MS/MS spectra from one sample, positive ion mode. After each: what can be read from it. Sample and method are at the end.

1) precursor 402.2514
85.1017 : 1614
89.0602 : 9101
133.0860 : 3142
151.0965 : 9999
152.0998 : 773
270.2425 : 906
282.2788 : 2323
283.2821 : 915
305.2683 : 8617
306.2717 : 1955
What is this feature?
C17H40NO7S+; most likely C17H36O7S as [M+NH4]+. No structure assigned. (p = 0.71). Retention 5.1 min.
Peak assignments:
- m/z 305.2683 C17H37O4+
- m/z 270.2425 C16H32NO2+
- m/z 151.0965 C6H15O4+
- m/z 133.0860 C6H13O3+
- m/z 89.0602 C4H9O2+
- m/z 85.1017 C6H13+
Ranked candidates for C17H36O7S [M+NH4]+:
- 2-[2-(2-undecoxyethoxy)ethoxy]ethyl hydrogen sulfate, CCCCCCCCCCCOCCOCCOCCOS(=O)(=O)O 0.38
- not listed 0.62

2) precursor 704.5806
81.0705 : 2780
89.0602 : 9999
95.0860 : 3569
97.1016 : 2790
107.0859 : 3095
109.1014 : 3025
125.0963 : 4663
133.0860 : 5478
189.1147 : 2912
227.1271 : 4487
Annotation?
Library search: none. Formula: undetermined. Fragments with one fitting formula: 133.0860 C6H13O3+, 125.0963 C8H13O+, 109.1014 C8H13+, 107.0859 C8H11+, 97.1016 C7H13+, 95.0860 C7H11+, 89.0602 C4H9O2+, 81.0705 C6H9+. Retention 5.1 min.

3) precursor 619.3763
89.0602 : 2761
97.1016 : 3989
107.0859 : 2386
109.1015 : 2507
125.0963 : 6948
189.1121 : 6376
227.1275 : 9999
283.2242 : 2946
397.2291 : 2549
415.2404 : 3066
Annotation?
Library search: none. Formula: undetermined. Fragments with one fitting formula: 125.0963 C8H13O+, 109.1015 C8H13+, 107.0859 C8H11+, 97.1016 C7H13+, 89.0602 C4H9O2+. Retention 5.1 min.

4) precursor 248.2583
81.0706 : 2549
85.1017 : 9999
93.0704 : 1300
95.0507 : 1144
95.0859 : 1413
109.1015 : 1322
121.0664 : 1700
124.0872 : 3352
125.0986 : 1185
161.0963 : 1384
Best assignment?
Best ion formula, uncertain: C14H34NO2+. (p = 0.59). Retention 5.2 min.
Peak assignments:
- m/z 109.1015 C8H13+
- m/z 95.0859 C7H11+
- m/z 85.1017 C6H13+
- m/z 81.0706 C6H9+

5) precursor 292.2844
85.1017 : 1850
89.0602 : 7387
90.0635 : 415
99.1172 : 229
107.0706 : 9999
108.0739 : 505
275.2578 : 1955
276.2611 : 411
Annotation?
Tentatively 2-(2-dodecoxyethoxy)ethanol, CCCCCCCCCCCCOCCOCCO or a related isomer (C16H34O3, [M+NH4]+). Likely class: Organooxygen compounds. (p = 0.54). Retention 5.2 min.
Peak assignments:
- m/z 275.2578 C16H35O3+
- m/z 107.0706 C4H11O3+
- m/z 85.1017 C6H13+
Ranked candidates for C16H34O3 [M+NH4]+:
- 2-(2-dodecoxyethoxy)ethanol, CCCCCCCCCCCCOCCOCCO 0.54
- 2-[2-(10-methylundecoxy)ethoxy]ethanol, CC(C)CCCCCCCCCOCCOCCO 0.04
- 2-[2-(9-methylundecoxy)ethoxy]ethanol, CCC(C)CCCCCCCCOCCOCCO 0.03
- not listed 0.39

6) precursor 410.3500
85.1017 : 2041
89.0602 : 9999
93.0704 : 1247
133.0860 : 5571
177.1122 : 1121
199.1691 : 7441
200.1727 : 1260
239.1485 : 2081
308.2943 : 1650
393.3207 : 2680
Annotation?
Tentatively 2-[2-[2-[2-(2-undecoxyethoxy)ethoxy]ethoxy]ethoxy]ethanol, CCCCCCCCCCCOCCOCCOCCOCCOCCO or a related isomer (C21H44O6, [M+NH4]+). Likely class: Organooxygen compounds. (p = 0.51). Retention 5.1 min.
Peak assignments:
- m/z 393.3207 C21H45O6+
- m/z 308.2943 C20H38NO+
- m/z 239.1485 C10H23O6+
- m/z 199.1691 C12H23O2+
- m/z 93.0704 C7H9+
- m/z 85.1017 C6H13+
Ranked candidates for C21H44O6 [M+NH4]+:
- 2-[2-[2-[2-(2-undecoxyethoxy)ethoxy]ethoxy]ethoxy]ethanol, CCCCCCCCCCCOCCOCCOCCOCCOCCO 0.41
- not listed 0.59

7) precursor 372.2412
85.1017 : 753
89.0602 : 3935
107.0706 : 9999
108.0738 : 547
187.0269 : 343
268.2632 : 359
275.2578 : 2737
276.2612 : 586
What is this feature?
[M+NH4]+ of C16H34O6S; probably 2-(2-dodecoxyethoxy)ethyl hydrogen sulfate, CCCCCCCCCCCCOCCOCCOS(=O)(=O)O or a near isomer. Likely class: Organic sulfuric acids and derivatives. (p = 0.75). Retention 5.2 min.
Peak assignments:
- m/z 275.2578 C16H35O3+
- m/z 107.0706 C4H11O3+
- m/z 89.0602 C4H9O2+
- m/z 85.1017 C6H13+
Ranked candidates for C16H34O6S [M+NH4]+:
- 2-(2-dodecoxyethoxy)ethyl hydrogen sulfate, CCCCCCCCCCCCOCCOCCOS(=O)(=O)O 0.75
- not listed 0.25

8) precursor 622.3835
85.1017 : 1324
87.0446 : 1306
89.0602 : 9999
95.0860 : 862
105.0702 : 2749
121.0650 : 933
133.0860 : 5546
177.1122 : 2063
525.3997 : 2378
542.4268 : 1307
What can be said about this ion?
C27H60NO12S+; most likely C27H56O12S as [M+NH4]+. No structure assigned. Likely class: Organic sulfuric acids and derivatives. (p = 0.84). Retention 5.2 min.
Peak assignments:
- m/z 525.3997 C27H57O9+
- m/z 177.1122 C8H17O4+
- m/z 133.0860 C6H13O3+
- m/z 121.0650 C8H9O+
- m/z 105.0702 C8H9+
- m/z 95.0860 C7H11+
- m/z 89.0602 C4H9O2+
- m/z 87.0446 C4H7O2+
- m/z 85.1017 C6H13+
Ranked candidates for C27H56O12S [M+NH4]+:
- CCCCCCCCCCCOCCOCCOCCOCCOCCOCCOCCOCCOS(=O)(=O)O (in silico) 0.16
- not listed 0.84

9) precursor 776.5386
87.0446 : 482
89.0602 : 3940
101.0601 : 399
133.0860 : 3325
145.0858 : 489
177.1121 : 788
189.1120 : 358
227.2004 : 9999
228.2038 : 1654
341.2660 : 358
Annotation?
Best ion formula, uncertain: C37H78NO15+. (p = 0.66). Retention 5.2 min.
Peak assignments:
- m/z 227.2004 C14H27O2+
- m/z 177.1121 C8H17O4+
- m/z 145.0858 C7H13O3+
- m/z 133.0860 C6H13O3+
- m/z 89.0602 C4H9O2+
- m/z 87.0446 C4H7O2+
Ranked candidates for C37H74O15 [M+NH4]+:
- CCCCCCCCCCCC(=O)OCCOCCOCCOCCOCC(O)COCCOCCOCCOCCOCCOCCOCCO (in silico) 0.05
- CCCCCCCCCCCC(=O)OCCOCCOCCOCCOCCOCCOCCOCC(O)COCCOCCOCCOCCO (in silico) 0.03
- CCCCCCCCCCCC(=O)OCCOCCOCCOCCOCCOCCOCCOCCOCCOCCOCCOCC(O)CO (in silico) 0.03
- not listed 0.89

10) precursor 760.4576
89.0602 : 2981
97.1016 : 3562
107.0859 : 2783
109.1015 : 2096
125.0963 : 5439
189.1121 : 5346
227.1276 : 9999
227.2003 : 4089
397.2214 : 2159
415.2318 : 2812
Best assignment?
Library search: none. Formula: undetermined. Fragments with one fitting formula: 125.0963 C8H13O+, 109.1015 C8H13+, 107.0859 C8H11+, 97.1016 C7H13+, 89.0602 C4H9O2+. Retention 5.1 min.

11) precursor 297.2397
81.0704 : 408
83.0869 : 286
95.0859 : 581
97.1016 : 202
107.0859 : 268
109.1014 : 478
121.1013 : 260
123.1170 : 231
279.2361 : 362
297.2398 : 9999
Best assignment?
[M+Na]+ of C16H34O3; probably 2-(2-dodecoxyethoxy)ethanol, CCCCCCCCCCCCOCCOCCO or a near isomer. Likely class: Organooxygen compounds. This ion alone may not settle the call. (p = 0.71). Retention 5.2 min.
Peak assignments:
- m/z 297.2398 precursor
- m/z 123.1170 C9H15+
- m/z 121.1013 C9H13+
- m/z 109.1014 C8H13+
- m/z 107.0859 C8H11+
- m/z 97.1016 C7H13+
- m/z 95.0859 C7H11+
- m/z 81.0704 C6H9+

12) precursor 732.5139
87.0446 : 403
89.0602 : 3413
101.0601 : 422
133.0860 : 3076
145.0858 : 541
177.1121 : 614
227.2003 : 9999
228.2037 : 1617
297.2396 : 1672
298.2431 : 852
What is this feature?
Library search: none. Ranked ion formulas (unconfirmed): C37H76NNaO9P+ 0.09. Fragments with one fitting formula: 145.0858 C7H13O3+, 133.0860 C6H13O3+, 89.0602 C4H9O2+. Retention 5.2 min.

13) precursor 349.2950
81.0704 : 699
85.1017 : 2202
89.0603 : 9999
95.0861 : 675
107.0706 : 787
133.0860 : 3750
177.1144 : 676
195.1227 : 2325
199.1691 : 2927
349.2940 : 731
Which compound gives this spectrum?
Tentatively 2-[2-[2-(2-undecoxyethoxy)ethoxy]ethoxy]ethanol, CCCCCCCCCCCOCCOCCOCCOCCO or a related isomer (C19H40O5, [M+H]+). Likely class: Organooxygen compounds. (p = 0.52). Retention 5.1 min.
Peak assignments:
- m/z 349.2940 precursor
- m/z 195.1227 C8H19O5+
- m/z 107.0706 C4H11O3+
- m/z 95.0861 C7H11+
- m/z 85.1017 C6H13+
- m/z 81.0704 C6H9+
Ranked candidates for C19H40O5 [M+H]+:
- 2-[2-[2-(2-undecoxyethoxy)ethoxy]ethoxy]ethanol, CCCCCCCCCCCOCCOCCOCCOCCO 0.52
- 2-[2-[2-[2-(3-methyldecoxy)ethoxy]ethoxy]ethoxy]ethanol, CCCCCCCC(C)CCOCCOCCOCCOCCO 0.05
- not listed 0.43

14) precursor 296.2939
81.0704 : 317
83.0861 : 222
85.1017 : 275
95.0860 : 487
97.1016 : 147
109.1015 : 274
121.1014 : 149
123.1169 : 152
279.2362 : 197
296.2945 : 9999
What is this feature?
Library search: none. Ranked ion formulas (unconfirmed): C19H38NO+ 0.47. Fragments with one fitting formula: 123.1169 C9H15+, 109.1015 C8H13+, 97.1016 C7H13+, 95.0860 C7H11+, 85.1017 C6H13+, 83.0861 C6H11+, 81.0704 C6H9+. Retention 5.2 min.

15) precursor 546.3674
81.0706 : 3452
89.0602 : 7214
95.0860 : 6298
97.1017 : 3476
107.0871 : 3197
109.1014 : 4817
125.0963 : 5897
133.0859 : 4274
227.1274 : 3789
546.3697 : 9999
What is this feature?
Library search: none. Formula: undetermined. Fragments with one fitting formula: 133.0859 C6H13O3+, 125.0963 C8H13O+, 109.1014 C8H13+, 97.1017 C7H13+, 95.0860 C7H11+, 89.0602 C4H9O2+, 81.0706 C6H9+. Retention 5.1 min.

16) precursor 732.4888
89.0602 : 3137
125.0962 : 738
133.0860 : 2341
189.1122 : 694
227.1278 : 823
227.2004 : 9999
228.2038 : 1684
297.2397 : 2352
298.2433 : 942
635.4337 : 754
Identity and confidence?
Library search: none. Formula: undetermined. Fragments with one fitting formula: 133.0860 C6H13O3+, 125.0962 C8H13O+, 89.0602 C4H9O2+. Retention 5.2 min.

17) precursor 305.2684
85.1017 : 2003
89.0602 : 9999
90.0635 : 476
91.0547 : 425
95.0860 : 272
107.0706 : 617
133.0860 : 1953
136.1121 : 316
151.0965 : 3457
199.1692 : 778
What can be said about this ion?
Tentatively 2-[2-(2-undecoxyethoxy)ethoxy]ethanol, CCCCCCCCCCCOCCOCCOCCO or a related isomer (C17H36O4, [M+H]+). Likely class: Organooxygen compounds. (p = 0.70). Retention 5.1 min.
Peak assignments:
- m/z 151.0965 C6H15O4+
- m/z 107.0706 C4H11O3+
- m/z 91.0547 C7H7+
- m/z 85.1017 C6H13+
Ranked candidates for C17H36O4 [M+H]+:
- 2-[2-(2-undecoxyethoxy)ethoxy]ethanol, CCCCCCCCCCCOCCOCCOCCO 0.70
- 2-[2-[2-(8-methyldecoxy)ethoxy]ethoxy]ethanol, CCC(C)CCCCCCCOCCOCCOCCO 0.03
- not listed 0.27

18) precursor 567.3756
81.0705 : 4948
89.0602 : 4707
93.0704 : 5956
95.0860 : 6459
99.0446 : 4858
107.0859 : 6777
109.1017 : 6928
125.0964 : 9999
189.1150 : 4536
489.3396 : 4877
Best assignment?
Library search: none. Formula: undetermined. Fragments with one fitting formula: 125.0964 C8H13O+, 109.1017 C8H13+, 107.0859 C8H11+, 99.0446 C5H7O2+, 95.0860 C7H11+, 93.0704 C7H9+, 89.0602 C4H9O2+, 81.0705 C6H9+. Retention 5.0 min.

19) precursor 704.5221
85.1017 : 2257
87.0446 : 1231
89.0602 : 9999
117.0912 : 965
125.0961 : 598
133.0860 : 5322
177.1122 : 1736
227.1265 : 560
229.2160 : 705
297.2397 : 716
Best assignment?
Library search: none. Formula: undetermined. Fragments with one fitting formula: 133.0860 C6H13O3+, 125.0961 C8H13O+, 117.0912 C6H13O2+, 89.0602 C4H9O2+, 87.0446 C4H7O2+, 85.1017 C6H13+. Retention 5.2 min.

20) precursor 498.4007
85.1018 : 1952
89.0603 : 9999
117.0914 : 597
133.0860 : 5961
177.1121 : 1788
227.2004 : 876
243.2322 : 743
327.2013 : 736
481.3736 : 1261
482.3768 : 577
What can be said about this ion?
Tentatively CCCCCCCCCCCOCCOCCOCCOCCOCCOCCOCCO or a related isomer (C25H52O8, [M+NH4]+). Likely class: Organooxygen compounds. (p = 0.54). Retention 5.2 min.
Peak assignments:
- m/z 481.3736 C25H53O8+
- m/z 327.2013 C14H31O8+
- m/z 243.2322 C15H31O2+
- m/z 227.2004 C14H27O2+
- m/z 177.1121 C8H17O4+
- m/z 133.0860 C6H13O3+
- m/z 117.0914 C6H13O2+
- m/z 89.0603 C4H9O2+
- m/z 85.1018 C6H13+
Ranked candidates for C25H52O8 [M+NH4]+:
- CCCCCCCCCCCOCCOCCOCCOCCOCCOCCOCCO 0.54
- not listed 0.46

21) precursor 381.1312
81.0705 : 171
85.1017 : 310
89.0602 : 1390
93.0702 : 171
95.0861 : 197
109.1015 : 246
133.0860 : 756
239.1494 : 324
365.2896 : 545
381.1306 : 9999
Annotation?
Best ion formula, uncertain: C20H22NaO6+. A better scan would help confirm this. (p = 0.76). Retention 5.1 min.
Peak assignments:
- m/z 381.1306 precursor
- m/z 133.0860 C6H13O3+
- m/z 109.1015 C8H13+
- m/z 95.0861 C7H11+
- m/z 93.0702 C7H9+
- m/z 89.0602 C4H9O2+
- m/z 85.1017 C6H13+
- m/z 81.0705 C6H9+
Ranked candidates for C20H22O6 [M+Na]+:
- pinoresinol, COc1cc(C2OCC3C(c4ccc(O)c(OC)c4)OCC23)ccc1O 0.20
- not listed 0.80

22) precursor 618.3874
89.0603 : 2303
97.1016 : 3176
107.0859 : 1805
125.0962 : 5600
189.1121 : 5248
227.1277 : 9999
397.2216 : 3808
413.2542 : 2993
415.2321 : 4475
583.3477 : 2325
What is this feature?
Best ion formula, uncertain: C31H56NO11+. Retention 5.1 min.
Peak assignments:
- m/z 583.3477 C31H51O10+
- m/z 415.2321 C21H35O8+
- m/z 413.2542 C22H37O7+
- m/z 397.2216 C21H33O7+
- m/z 227.1277 C12H19O4+
- m/z 189.1121 C9H17O4+
- m/z 125.0962 C8H13O+
- m/z 107.0859 C8H11+
- m/z 97.1016 C7H13+
- m/z 89.0603 C4H9O2+

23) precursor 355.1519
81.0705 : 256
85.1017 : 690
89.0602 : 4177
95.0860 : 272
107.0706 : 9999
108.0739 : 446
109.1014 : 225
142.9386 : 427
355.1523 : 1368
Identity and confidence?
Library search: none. Ranked ion formulas (unconfirmed): C19H24NaO5+ 0.08. Fragments with one fitting formula: 107.0706 C4H11O3+, 89.0602 C4H9O2+, 85.1017 C6H13+. Retention 5.2 min.

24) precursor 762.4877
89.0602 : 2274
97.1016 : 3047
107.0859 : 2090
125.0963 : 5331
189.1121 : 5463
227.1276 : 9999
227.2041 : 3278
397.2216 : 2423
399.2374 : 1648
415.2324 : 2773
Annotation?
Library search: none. Formula: undetermined. Fragments with one fitting formula: 125.0963 C8H13O+, 107.0859 C8H11+, 97.1016 C7H13+, 89.0602 C4H9O2+. Retention 5.1 min.

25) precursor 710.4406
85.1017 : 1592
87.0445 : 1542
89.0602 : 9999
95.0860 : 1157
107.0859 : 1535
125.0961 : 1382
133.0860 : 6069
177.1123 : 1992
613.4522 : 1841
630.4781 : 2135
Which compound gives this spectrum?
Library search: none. Formula: undetermined. Fragments with one fitting formula: 133.0860 C6H13O3+, 125.0961 C8H13O+, 107.0859 C8H11+, 95.0860 C7H11+, 89.0602 C4H9O2+, 87.0445 C4H7O2+, 85.1017 C6H13+. Retention 5.2 min.

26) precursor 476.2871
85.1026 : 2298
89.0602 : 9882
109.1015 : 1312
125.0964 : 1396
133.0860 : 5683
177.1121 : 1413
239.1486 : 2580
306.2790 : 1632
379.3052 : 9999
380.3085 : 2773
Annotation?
Best ion formula, uncertain: C20H46NO9S+. (p = 0.56). Retention 5.0 min.
Peak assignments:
- m/z 379.3052 C20H43O6+
- m/z 239.1486 C10H23O6+
- m/z 177.1121 C8H17O4+
- m/z 133.0860 C6H13O3+
- m/z 125.0964 C8H13O+
- m/z 109.1015 C8H13+
- m/z 89.0602 C4H9O2+
Ranked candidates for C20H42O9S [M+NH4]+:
- CCCCCCCCCCOCCOCCOCCOCCOCCOS(=O)(=O)O 0.39
- not listed 0.61

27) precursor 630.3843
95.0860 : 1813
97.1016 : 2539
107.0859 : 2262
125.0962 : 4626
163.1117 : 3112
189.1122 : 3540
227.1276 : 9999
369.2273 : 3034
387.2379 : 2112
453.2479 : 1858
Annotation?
C32H56NO11+; most likely C32H52O11 as [M+NH4]+. No structure assigned. (p = 0.75). Retention 5.0 min.
Peak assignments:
- m/z 453.2479 C24H37O8+
- m/z 387.2379 C20H35O7+
- m/z 369.2273 C20H33O6+
- m/z 227.1276 C12H19O4+
- m/z 189.1122 C9H17O4+
- m/z 163.1117 C11H15O+
- m/z 125.0962 C8H13O+
- m/z 107.0859 C8H11+
- m/z 97.1016 C7H13+
- m/z 95.0860 C7H11+

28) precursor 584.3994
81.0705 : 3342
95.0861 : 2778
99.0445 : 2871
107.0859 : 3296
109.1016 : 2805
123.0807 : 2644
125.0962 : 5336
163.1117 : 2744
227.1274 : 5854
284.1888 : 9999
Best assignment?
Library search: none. Formula: undetermined. Fragments with one fitting formula: 163.1117 C11H15O+, 125.0962 C8H13O+, 123.0807 C8H11O+, 109.1016 C8H13+, 107.0859 C8H11+, 99.0445 C5H7O2+, 95.0861 C7H11+, 81.0705 C6H9+. Retention 5.0 min.

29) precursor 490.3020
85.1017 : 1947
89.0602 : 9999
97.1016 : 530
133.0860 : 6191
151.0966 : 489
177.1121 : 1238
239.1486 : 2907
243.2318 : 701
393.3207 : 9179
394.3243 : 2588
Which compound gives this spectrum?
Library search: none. Formula: undetermined. Fragments with one fitting formula: 133.0860 C6H13O3+, 97.1016 C7H13+, 89.0602 C4H9O2+, 85.1017 C6H13+. Retention 5.1 min.

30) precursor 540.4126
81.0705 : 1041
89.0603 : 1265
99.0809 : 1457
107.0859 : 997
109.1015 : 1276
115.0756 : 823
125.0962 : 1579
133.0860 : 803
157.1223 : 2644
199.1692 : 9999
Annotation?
Best ion formula, uncertain: C27H58NO9+. The call may need more than this one scan. (p = 0.57). Retention 5.1 min.
Peak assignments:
- m/z 199.1692 C12H23O2+
- m/z 157.1223 C9H17O2+
- m/z 133.0860 C6H13O3+
- m/z 125.0962 C8H13O+
- m/z 115.0756 C6H11O2+
- m/z 109.1015 C8H13+
- m/z 107.0859 C8H11+
- m/z 99.0809 C6H11O+
- m/z 89.0603 C4H9O2+
- m/z 81.0705 C6H9+
Ranked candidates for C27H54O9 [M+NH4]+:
- CCCCCCCCCCCC(=O)OCCOCCOCCOCCOCCOCCOCCOC 0.21
- not listed 0.79

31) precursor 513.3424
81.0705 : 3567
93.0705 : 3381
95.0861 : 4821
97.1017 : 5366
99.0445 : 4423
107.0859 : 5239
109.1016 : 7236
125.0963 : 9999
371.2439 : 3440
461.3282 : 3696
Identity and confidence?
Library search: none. Ranked ion formulas (unconfirmed): C28H49O8+ 0.84. If right, neutral C28H48O8, [M+H]+. Under C28H49O8+: fragments: 371.2439 C20H35O6+, 125.0963 C8H13O+, 109.1016 C8H13+, 107.0859 C8H11+, 99.0445 C5H7O2+, 97.1017 C7H13+, 95.0861 C7H11+, 93.0705 C7H9+, 81.0705 C6H9+. Retention 5.0 min.

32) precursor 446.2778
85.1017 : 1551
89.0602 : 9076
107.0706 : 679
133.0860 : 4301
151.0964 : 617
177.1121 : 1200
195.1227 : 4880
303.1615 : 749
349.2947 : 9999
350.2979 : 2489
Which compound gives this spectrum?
Best ion formula, uncertain: C19H44NO8S+. A better scan would help confirm this. (p = 0.58). Retention 5.1 min.
Peak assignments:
- m/z 349.2947 C19H41O5+
- m/z 195.1227 C8H19O5+
- m/z 177.1121 C8H17O4+
- m/z 151.0964 C6H15O4+
- m/z 133.0860 C6H13O3+
- m/z 107.0706 C4H11O3+
- m/z 89.0602 C4H9O2+
- m/z 85.1017 C6H13+
Ranked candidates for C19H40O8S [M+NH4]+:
- CCCCCCCCCCCOCCOCCOCCOCCOS(=O)(=O)O 0.31
- not listed 0.69

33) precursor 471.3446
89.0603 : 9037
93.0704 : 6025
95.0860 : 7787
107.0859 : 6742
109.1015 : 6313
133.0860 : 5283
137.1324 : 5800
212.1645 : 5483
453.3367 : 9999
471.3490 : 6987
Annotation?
C30H47O4+; most likely C30H46O4 as [M+H]+. No structure assigned. (p = 0.90). Retention 5.1 min.
Peak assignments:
- m/z 471.3490 precursor
- m/z 453.3367 C30H45O3+
- m/z 137.1324 C10H17+
- m/z 109.1015 C8H13+
- m/z 107.0859 C8H11+
- m/z 95.0860 C7H11+
- m/z 93.0704 C7H9+

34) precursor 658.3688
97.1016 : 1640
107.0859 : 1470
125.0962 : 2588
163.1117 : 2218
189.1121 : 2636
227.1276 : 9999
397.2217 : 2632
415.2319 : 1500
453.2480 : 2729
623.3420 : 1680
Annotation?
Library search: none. Formula: undetermined. Fragments with one fitting formula: 163.1117 C11H15O+, 125.0962 C8H13O+, 107.0859 C8H11+, 97.1016 C7H13+. Retention 5.1 min.

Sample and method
Sample origin: Homo sapiens
Mass spectrometer: Q Exactive
Preparation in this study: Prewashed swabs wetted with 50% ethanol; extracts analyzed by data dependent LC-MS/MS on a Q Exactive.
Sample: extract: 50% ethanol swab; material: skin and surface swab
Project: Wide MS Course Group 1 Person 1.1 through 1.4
